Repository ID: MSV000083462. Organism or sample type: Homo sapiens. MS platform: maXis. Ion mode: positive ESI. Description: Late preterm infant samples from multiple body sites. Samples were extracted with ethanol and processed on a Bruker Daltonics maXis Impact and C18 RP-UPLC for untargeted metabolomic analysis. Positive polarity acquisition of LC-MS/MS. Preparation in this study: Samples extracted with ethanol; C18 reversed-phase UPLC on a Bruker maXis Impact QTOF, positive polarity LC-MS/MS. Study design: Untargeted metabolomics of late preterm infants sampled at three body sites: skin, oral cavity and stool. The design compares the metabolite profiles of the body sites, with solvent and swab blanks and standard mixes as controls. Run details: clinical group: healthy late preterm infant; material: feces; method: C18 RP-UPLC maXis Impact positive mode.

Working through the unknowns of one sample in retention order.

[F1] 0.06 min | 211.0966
149.0600 [540] [C9H9O2+ (piece *CCOC(=O)c1ccccc1)] 106.0382 [98] 105.0342 [999] [C7H5O+ benzoyl] 95.0504 [118] [C6H7O+ (C5H8O3 lost)] 77.0401 [85] [C6H5+ phenyl]
Result: [M+H]+ of C11H14O4, probably 2-(2-Hydroxyethoxy)ethyl benzoate, O=C(OCCOCCO)c1ccccc1. Estimated probability 0.75.
Chance of each structure for C11H14O4 [M+H]+: 2-(2-Hydroxyethoxy)ethyl benzoate, O=C(OCCOCCO)c1ccccc1, p=0.75; something else, p=0.25

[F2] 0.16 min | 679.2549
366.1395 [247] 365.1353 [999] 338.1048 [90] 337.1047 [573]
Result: Candidate ion formulas, none certain: C33H43O15+ (100% of fragment height).

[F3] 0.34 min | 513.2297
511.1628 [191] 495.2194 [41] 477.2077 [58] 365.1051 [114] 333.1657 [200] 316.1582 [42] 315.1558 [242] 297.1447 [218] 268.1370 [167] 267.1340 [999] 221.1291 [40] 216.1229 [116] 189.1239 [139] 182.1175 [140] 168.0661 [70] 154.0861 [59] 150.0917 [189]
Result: Mass differences fit C6H12O6 to 333.1657, C12H20O10 to 189.1239. Candidate ion formulas, none certain: C20H37N2O13+ (94% of fragment height).

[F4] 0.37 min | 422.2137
386.1923 [202] [C17H28N3O7+ (2 H2O lost)] 368.1824 [290] [C17H26N3O6+ (3 H2O lost)] 350.1714 [125] [C17H24N3O5+ (H8O4 lost)] 339.1725 [144] 338.1714 [746] [C16H24N3O5+ (CH8O4 lost)] 321.1452 [138] [C16H21N2O5+ (CH11NO4 lost)] 260.1604 [85] [C11H22N3O4+ (C6H10O5 lost)] 255.0978 [91] 231.1426 [126] 230.1387 [999] [C11H20NO4+ (C6H12N2O5 lost)] 225.0879 [239] [C10H13N2O4+ (C7H19NO5 lost)] 212.1283 [330] [C11H18NO3+] 208.0603 [117] 201.0866 [199] [C8H13N2O4+] 196.1335 [369] [C11H18NO2+] 194.1179 [280] [C11H16NO2+] 178.1227 [89] [C11H16NO+] 164.1075 [467] [C10H14NO+] 147.0768 [260] [C5H11N2O3+] 130.0499 [219] [C5H8NO3+] 128.1075 [91] [C7H14NO+] 86.0972 [90] [C5H12N+]
Result: Ion C17H32N3O9+, likely [M+H]+ of C17H31N3O9; structure open. Estimated probability 0.85.

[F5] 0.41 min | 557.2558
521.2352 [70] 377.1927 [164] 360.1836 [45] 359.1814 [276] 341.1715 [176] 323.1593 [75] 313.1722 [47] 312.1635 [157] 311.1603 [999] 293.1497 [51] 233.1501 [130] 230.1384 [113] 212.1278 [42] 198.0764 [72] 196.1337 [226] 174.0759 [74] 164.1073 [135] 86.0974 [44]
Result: Mass differences fit C6H12O6 to 377.1927, C12H20O10 to 233.1501.

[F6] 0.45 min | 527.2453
491.2245 [73] [C21H35N2O11+ (2 H2O lost)] 347.1816 [177] [C15H27N2O7+ (C6H12O6 lost)] 330.1749 [44] 329.1716 [251] [C15H25N2O6+ (C6H14O7 lost)] 311.1599 [187] 293.1496 [50] 282.1524 [165] 281.1499 [999] [C14H21N2O4+] 230.1391 [125] [C11H20NO4+] 212.1291 [42] [C11H18NO3+] 203.1390 [135] [C9H19N2O3+] 196.1334 [195] [C11H18NO2+] 168.0649 [75] [C8H10NO3+] 164.1075 [175] [C10H14NO+] 86.0972 [55] [C5H12N+]
Result: Ion C21H39N2O13+, likely [M+H]+ of C21H38N2O13; structure open. This scan alone may not settle the call. Estimated probability 0.71.

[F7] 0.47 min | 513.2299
511.1641 [49] 477.2092 [41] [C20H33N2O11+ (2 H2O lost)] 337.1046 [45] 333.1656 [205] [C14H25N2O7+ (C6H12O6 lost)] 315.1555 [210] [C14H23N2O6+ (C6H14O7 lost)] 297.1448 [176] 279.1358 [49] [C14H19N2O4+] 268.1377 [148] 267.1342 [999] [C13H19N2O4+] 230.1398 [116] [C11H20NO4+] 212.1297 [44] [C11H18NO3+] 196.1334 [71] [C11H18NO2+] 189.1236 [146] [C8H17N2O3+] 164.1074 [177] [C10H14NO+] 154.0506 [99] [C7H8NO3+] 86.0975 [62] [C5H12N+]
Result: Ion formula probably C20H37N2O13+. Estimated probability 0.50.

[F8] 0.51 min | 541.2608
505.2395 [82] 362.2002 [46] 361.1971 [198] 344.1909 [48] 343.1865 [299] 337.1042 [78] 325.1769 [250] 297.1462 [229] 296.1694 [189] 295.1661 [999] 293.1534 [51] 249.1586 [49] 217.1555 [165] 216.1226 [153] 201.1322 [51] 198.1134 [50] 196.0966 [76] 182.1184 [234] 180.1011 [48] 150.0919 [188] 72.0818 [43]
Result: Mass differences fit C6H12O6 to 361.1971, C12H20O10 to 217.1555. Candidate ion formulas, none certain: C22H41N2O13+ (97% of fragment height).

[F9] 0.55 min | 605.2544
587.2492 [70] [C26H39N2O13+ (H2O lost)] 569.2349 [132] [C26H37N2O12+ (2 H2O lost)] 426.1937 [40] 425.1920 [233] 408.1834 [53] 407.1819 [264] 390.1725 [62] 389.1705 [211] [C14H29O12+] 378.1746 [43] 371.1587 [41] [C14H27O11+] 361.1677 [42] 360.1638 [258] 359.1602 [999] 357.1443 [44] 281.1502 [159] [C14H21N2O4+] 276.1449 [124] [C12H22NO6+] 260.0911 [73] 216.1235 [126] [C10H18NO4+] 182.1180 [181] [C10H16NO2+] 182.0816 [79] [C9H12NO3+] 180.1019 [45] [C10H14NO2+] 150.0916 [152] [C9H12NO+]
Result: Ion C26H41N2O14+, likely [M+H]+ of C26H40N2O14; structure open. Estimated probability 0.80.
Chance of each structure for C26H40N2O14 [M+H]+: CC(C)C(NCC1(O)OCC(O)C(OC2OC(CO)C(O)C(O)C2O)C1O)C(=O)NC(Cc1ccc(O)cc1)C(=O)O (in silico), p=0.13; CC(C)C(NCC(=O)C(O)C(OC1OC(CO)C(O)C(O)C1O)C(O)CO)C(=O)NC(Cc1ccc(O)cc1)C(=O)O (in silico), p=0.04; something else, p=0.83

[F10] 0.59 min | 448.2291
394.1951 [244] 376.1861 [221] 364.1887 [542] [C18H26N3O5+ (CH8O4 lost)] 297.1451 [191] [C14H21N2O5+ (C5H13NO4 lost)] 287.1598 [179] [C13H23N2O5+ (C6H11NO4 lost)] 279.1331 [145] 269.1493 [599] 265.1152 [163] 249.1237 [403] 241.1588 [107] 234.1356 [190] [C10H20NO5+] 223.1438 [140] [C12H19N2O2+] 221.1285 [501] [C12H17N2O2+] 217.1292 [212] 216.1233 [999] [C10H18NO4+] 198.1139 [343] [C10H16NO3+] 188.0935 [157] [C8H14NO4+] 180.1008 [131] 170.0811 [406] [C8H12NO3+] 156.1012 [107] [C8H14NO2+] 150.0903 [246] 116.0716 [202] [C5H10NO2+]
Result: Ion C19H34N3O9+, likely [M+H]+ of C19H33N3O9; structure open. Estimated probability 0.85.
Chance of each structure for C19H33N3O9 [M+H]+: CC(NC(=O)C(NCC(=O)C(O)C(O)C(O)CO)C(C)C)C(=O)N1CCCC1C(=O)O (in silico), p=0.18; something else, p=0.82

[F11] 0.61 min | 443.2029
425.1914 [88] [C20H29N2O8+ (H2O lost)] 408.1837 [86] 407.1816 [392] [C20H27N2O7+ (2 H2O lost)] 389.1710 [176] [C20H25N2O6+ (3 H2O lost)] 360.1641 [146] 359.1604 [770] [C19H23N2O5+ (CH8O4 lost)] 326.1244 [50] [C15H20NO7+ (C5H11NO2 lost)] 308.1140 [88] [C15H18NO6+ (C5H13NO3 lost)] 281.1500 [97] [C14H21N2O4+ (C6H10O5 lost)] 280.1191 [83] [C14H18NO5+ (C6H13NO4 lost)] 260.0912 [118] 217.1268 [114] 216.1232 [999] [C10H18NO4+] 198.1131 [287] [C10H16NO3+] 182.1177 [141] [C10H16NO2+] 182.0821 [150] [C9H12NO3+] 180.1017 [172] [C10H14NO2+] 164.1102 [49] 154.0875 [104] [C8H12NO2+] 151.0951 [50] 150.0919 [513] [C9H12NO+] 136.0764 [150] [C8H10NO+]
Result: Ion C20H31N2O9+, likely [M+H]+ of C20H30N2O9; structure open. Likely class: Carboxylic acids and derivatives. Estimated probability 0.84.
Chance of each structure for C20H30N2O9 [M+H]+: CC(C)C(NCC1(O)OCC(O)C(O)C1O)C(=O)NC(Cc1ccc(O)cc1)C(=O)O, p=0.18; CC(C)C(NCC(=O)C(O)C(O)C(O)CO)C(=O)NC(Cc1ccc(O)cc1)C(=O)O (in silico), p=0.10; something else, p=0.72

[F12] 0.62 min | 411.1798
393.1659 [56] 375.1593 [286] [C16H27N2O6S+ (2 H2O lost)] 357.1482 [265] [C16H25N2O5S+ (3 H2O lost)] 339.1414 [65] [C16H23N2O4S+ (H8O4 lost)] 328.1455 [119] [C12H26NO7S+ (C4H5NO lost)] 327.1386 [717] [C15H23N2O4S+ (CH8O4 lost)] 276.0900 [112] [C11H18NO5S+ (C5H13NO3 lost)] 249.1304 [56] [C10H21N2O3S+ (C6H10O5 lost)] 228.0685 [83] 217.1256 [87] 216.1231 [999] [C10H18NO4+ (C6H13NO4S lost)] 198.1138 [297] [C10H16NO3+] 182.1172 [181] [C10H16NO2+] 180.1032 [187] [C10H14NO2+] 164.1095 [68] [C10H14NO+] 156.1017 [51] [C8H14NO2+] 154.0862 [79] [C8H12NO2+] 151.0959 [55] 150.0918 [379] [C9H12NO+] 150.0603 [120] [C5H12NO2S+] 133.0303 [59] [C8H5O2+] 127.0398 [46] [C6H7O3+]
Result: Ion C16H31N2O8S+, likely [M+H]+ of C16H30N2O8S; structure open. Likely class: Carboxylic acids and derivatives. Estimated probability 0.88.
Chance of each structure for C16H30N2O8S [M+H]+: CSCCC(NC(=O)C(NCC(=O)C(O)C(O)C(O)CO)C(C)C)C(=O)O (in silico), p=0.09; CSCCC(NC(=O)C(NCC1(O)OCC(O)C(O)C1O)C(C)C)C(=O)O (in silico), p=0.04; something else, p=0.87

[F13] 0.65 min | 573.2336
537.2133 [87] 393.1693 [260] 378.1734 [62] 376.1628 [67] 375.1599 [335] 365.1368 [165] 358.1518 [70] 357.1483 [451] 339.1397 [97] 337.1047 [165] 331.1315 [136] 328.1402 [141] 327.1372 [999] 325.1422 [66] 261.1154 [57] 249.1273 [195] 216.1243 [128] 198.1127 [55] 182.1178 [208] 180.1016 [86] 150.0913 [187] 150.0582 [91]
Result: Mass differences fit C6H12O6 to 393.1693, C12H20O10 to 249.1273.

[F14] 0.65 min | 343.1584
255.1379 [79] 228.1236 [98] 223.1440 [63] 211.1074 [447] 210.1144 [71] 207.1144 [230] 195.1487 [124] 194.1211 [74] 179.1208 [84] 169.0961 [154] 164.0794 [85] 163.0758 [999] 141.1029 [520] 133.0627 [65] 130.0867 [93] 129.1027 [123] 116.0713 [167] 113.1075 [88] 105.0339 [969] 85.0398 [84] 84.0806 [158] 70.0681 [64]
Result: Low-mass fragments fit 116.0713 C5H10NO2+, 113.1075 C6H13N2+, 85.0398 C3H5N2O+, 84.0806 C5H10N+. Commonly read as 84.0806 (lysine or pipecolate immonium), though other structures fit.

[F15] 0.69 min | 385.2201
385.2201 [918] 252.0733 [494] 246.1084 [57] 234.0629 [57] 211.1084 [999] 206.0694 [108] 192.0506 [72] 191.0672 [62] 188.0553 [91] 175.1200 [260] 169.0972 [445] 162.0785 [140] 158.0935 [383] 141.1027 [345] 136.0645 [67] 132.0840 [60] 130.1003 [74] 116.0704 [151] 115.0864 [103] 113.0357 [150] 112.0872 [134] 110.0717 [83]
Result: Ion formula probably C20H33O7+. This spectrum alone may not be enough to confirm it. Some main peaks are unassigned, so the spectrum may be mixed.

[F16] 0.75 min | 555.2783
519.2539 [45] [C23H39N2O11+ (2 H2O lost)] 375.2126 [113] [C17H31N2O7+ (C6H12O6 lost)] 357.2018 [90] 341.1730 [45] 339.1929 [121] 337.1042 [91] 311.1624 [77] 310.1837 [162] 309.1814 [999] 231.1710 [76] [C11H23N2O3+] 230.1382 [58] [C11H20NO4+] 196.1332 [73] [C11H18NO2+] 196.0967 [56] [C10H14NO3+] 164.1072 [150] [C10H14NO+]
Result: Ion formula probably C23H43N2O13+. Estimated probability 0.77.

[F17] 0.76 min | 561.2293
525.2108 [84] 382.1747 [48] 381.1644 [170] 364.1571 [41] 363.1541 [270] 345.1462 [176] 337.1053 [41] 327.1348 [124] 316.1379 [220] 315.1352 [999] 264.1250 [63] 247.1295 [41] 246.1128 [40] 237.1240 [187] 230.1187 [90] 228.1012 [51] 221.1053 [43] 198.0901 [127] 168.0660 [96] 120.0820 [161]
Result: Mass differences fit C6H12O6 to 381.1644, C12H20O10 to 237.1240. Candidate ion formulas, none certain: C24H37N2O13+ (100% of fragment height).

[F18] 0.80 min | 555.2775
537.2669 [51] [C23H41N2O12+ (H2O lost)] 519.2550 [104] [C23H39N2O11+ (2 H2O lost)] 392.1932 [49] [C17H30NO9+ (C6H13NO4 lost)] 376.2177 [57] 375.2132 [261] [C17H31N2O7+ (C6H12O6 lost)] 358.2070 [49] 357.2026 [288] [C17H29N2O6+ (C6H14O7 lost)] 340.1957 [43] 339.1923 [234] 310.1854 [182] 309.1816 [999] 231.1708 [140] [C11H23N2O3+] 230.1394 [141] [C11H20NO4+] 212.1281 [50] [C11H18NO3+] 196.1331 [259] [C11H18NO2+] 196.0986 [58] [C10H14NO3+] 186.1128 [52] [C9H16NO3+] 164.1077 [145] [C10H14NO+] 86.0977 [45] [C5H12N+]
Result: Ion formula probably C23H43N2O13+. This scan alone may not settle the call. Estimated probability 0.76.

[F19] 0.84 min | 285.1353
285.1349 [335] [precursor] 257.1413 [134] [C14H17N4O+ (CO lost)] 212.1187 [282] [C13H14N3+ (C2H3NO2 lost)] 187.0850 [41] 166.0608 [92] [C7H8N3O2+ (C8H9N lost)] 120.0806 [365] [C8H10N+ (C7H7N3O2 lost)] 110.0722 [999] [C5H8N3+ (C10H9NO2 lost)] 105.0360 [65] [C7H5O+ (C8H12N4O lost)] 83.0607 [62] [C4H7N2+] 82.0540 [63]
Result: Likely CYCLO(-HIS-PHE), O=C1NC(Cc2cnc[nH]2)C(=O)NC1Cc1ccccc1 or a close isomer (C15H16N4O2, [M+H]+). Estimated probability 0.71.
Chance of each structure: CYCLO(-HIS-PHE), O=C1NC(Cc2cnc[nH]2)C(=O)NC1Cc1ccccc1 as [M+H]+, p=0.71; Phe-his, NC(Cc1ccccc1)C(=O)NC(Cc1cnc[nH]1)C(=O)O as [M+H-H2O]+, p=0.09; something else, p=0.20

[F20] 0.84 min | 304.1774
304.1773 [274] [precursor] 287.1497 [92] [C15H19N4O2+ (NH3 lost)] 246.1325 [135] 245.1291 [999] [C14H17N2O2+ (CH5N3 lost)] 217.1346 [565] [C13H17N2O+ (C2H5N3O lost)] 207.0555 [42] 201.1080 [42] 200.1083 [178] [C13H14NO+ (C2H8N4O lost)] 175.0870 [123] [C10H11N2O+ (C5H11N3O lost)] 172.1107 [110] [C7H14N3O2+ (C8H8N2 lost)] 120.0811 [115] [C8H10N+ (C7H12N4O2 lost)] 102.0938 [69] [C5H12NO+] 98.0612 [170] [C5H8NO+] 91.0547 [74] [C7H7+]
Result: Likely N=C(N)NCCCC1NC(=O)C(Cc2ccccc2)NC1=O or a close isomer (C15H21N5O2, [M+H]+). Estimated probability 0.74.
Chance of each structure for C15H21N5O2 [M+H]+: N=C(N)NCCCC1NC(=O)C(Cc2ccccc2)NC1=O, p=0.74; something else, p=0.26

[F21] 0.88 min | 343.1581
211.1083 [200] 207.1139 [89] 197.1663 [42] 195.1475 [86] 179.1176 [40] 169.0978 [103] 164.0789 [95] 163.0751 [971] [C10H11O2+ (C10H12O3 lost)] 158.0834 [82] 157.0862 [87] [C8H13O3+ (C12H10O2 lost)] 141.1024 [210] 129.1017 [70] 116.0717 [72] 113.1107 [68] 106.0375 [82] 105.0341 [999] [C7H5O+]
Result: Ion C20H23O5+, likely [M+H]+ of C20H22O5; structure open. This scan alone may not settle the call. Estimated probability 0.90.
Chance of each structure for C20H22O5 [M+H]+: Di(propylene glycol) dibenzoate, CC(COCC(C)OC(=O)c1ccccc1)OC(=O)c1ccccc1, p=0.25; 3-(2-benzoyloxypropoxy)propyl benzoate, CC(COCCCOC(=O)c1ccccc1)OC(=O)c1ccccc1, p=0.09; 3-(3-benzoyloxypropoxy)propyl benzoate, O=C(OCCCOCCCOC(=O)c1ccccc1)c1ccccc1, p=0.08; 2-(2-benzoyloxypropoxy)propyl benzoate, CC(COC(=O)c1ccccc1)OCC(C)OC(=O)c1ccccc1, p=0.07; something else, p=0.51

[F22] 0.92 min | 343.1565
211.1081 [192] 207.1128 [69] 183.1008 [223] [C10H15O3+ (C10H8O2 lost)] 169.0996 [110] 164.0795 [85] 163.0760 [999] [C10H11O2+ (C10H12O3 lost)] 157.0827 [42] 142.1066 [41] 141.1024 [290] 106.0346 [71] 105.0341 [903] [C7H5O+]
Result: Tentatively Di(propylene glycol) dibenzoate, CC(COCC(C)OC(=O)c1ccccc1)OC(=O)c1ccccc1 (C20H22O5, [M+H]+). Likely class: Benzene and substituted derivatives. Estimated probability 0.55.
Chance of each structure for C20H22O5 [M+H]+: Di(propylene glycol) dibenzoate, CC(COCC(C)OC(=O)c1ccccc1)OC(=O)c1ccccc1, p=0.55; 2-(2-benzoyloxypropoxy)propyl benzoate, CC(COC(=O)c1ccccc1)OCC(C)OC(=O)c1ccccc1, p=0.20; 3-(3-benzoyloxypropoxy)propyl benzoate, O=C(OCCCOCCCOC(=O)c1ccccc1)c1ccccc1, p=0.06; 2-(1-benzoyloxypropan-2-yloxy)propyl benzoate, CC(COC(=O)c1ccccc1)OC(C)COC(=O)c1ccccc1, p=0.06; something else, p=0.13
